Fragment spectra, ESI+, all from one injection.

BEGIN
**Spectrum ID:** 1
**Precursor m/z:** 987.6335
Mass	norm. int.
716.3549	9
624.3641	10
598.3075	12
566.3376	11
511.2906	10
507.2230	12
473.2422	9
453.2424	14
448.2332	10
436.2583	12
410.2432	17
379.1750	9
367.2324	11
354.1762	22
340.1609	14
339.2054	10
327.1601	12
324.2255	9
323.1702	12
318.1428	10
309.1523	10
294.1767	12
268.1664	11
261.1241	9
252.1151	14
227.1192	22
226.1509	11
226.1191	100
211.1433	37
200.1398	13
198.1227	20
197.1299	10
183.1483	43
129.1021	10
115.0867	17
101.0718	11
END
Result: By mass alone: 115.0867 C5H11N2O+. Formula: undetermined. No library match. Elutes at 5.0 min.

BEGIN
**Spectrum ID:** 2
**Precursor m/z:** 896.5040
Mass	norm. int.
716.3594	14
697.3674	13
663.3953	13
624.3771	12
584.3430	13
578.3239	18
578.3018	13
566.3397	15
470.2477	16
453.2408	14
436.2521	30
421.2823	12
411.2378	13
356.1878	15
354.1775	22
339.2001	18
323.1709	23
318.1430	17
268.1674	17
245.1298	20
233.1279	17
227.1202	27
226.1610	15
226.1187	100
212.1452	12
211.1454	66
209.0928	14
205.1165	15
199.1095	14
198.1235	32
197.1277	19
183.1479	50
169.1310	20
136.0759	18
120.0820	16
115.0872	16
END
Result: By mass alone: 136.0759 C8H10NO+, 115.0872 C5H11N2O+. Commonly read as 136.0759 (tyrosine immonium), though other structures fit. Formula: undetermined. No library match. Elutes at 5.1 min.

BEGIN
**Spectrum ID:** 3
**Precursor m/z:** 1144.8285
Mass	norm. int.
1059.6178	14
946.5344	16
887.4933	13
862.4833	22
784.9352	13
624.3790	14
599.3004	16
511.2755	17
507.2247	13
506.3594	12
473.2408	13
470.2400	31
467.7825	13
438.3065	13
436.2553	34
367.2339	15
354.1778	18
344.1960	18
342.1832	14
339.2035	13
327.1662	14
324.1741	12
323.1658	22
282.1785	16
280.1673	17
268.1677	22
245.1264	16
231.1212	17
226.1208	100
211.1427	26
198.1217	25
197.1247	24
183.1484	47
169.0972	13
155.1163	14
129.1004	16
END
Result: By mass alone: 169.0972 C8H13N2O2+. Formula: undetermined. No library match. Elutes at 5.1 min.

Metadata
Organism or sample type: Homo sapiens
Mass spectrometer: maXis
Study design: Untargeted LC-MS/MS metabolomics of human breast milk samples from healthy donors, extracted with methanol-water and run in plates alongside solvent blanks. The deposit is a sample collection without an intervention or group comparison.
Material: breast milk
Method: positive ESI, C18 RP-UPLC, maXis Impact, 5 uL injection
Extract: methanol-water (4:1)
Clinical group: healthy
